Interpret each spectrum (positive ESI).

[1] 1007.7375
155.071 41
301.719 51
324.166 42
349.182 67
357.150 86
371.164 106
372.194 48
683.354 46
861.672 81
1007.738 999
By mass alone: 155.071 C8H11O3+. No confident formula. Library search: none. RT = 331 s

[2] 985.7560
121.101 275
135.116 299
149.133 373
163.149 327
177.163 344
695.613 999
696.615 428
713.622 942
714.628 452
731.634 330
By mass alone: 163.149 C12H19+, 149.133 C11H17+, 135.116 C10H15+. No confident formula. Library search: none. RT = 331 s

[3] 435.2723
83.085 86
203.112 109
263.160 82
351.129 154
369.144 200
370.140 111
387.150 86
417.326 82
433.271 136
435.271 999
Best ion formula, uncertain: C23H40NaO6+. This scan alone may not settle the call. RT = 329 s

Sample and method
Organism or sample type: Homo sapiens
MS platform: maXis impact HD
Material: stool (fecal swab)
Method: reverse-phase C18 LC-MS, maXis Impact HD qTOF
Extract: 90% ethanol-water
Dataset: American Gut Phase 1 - Metabolomics
Keywords: human, stool, fecal, metabolome
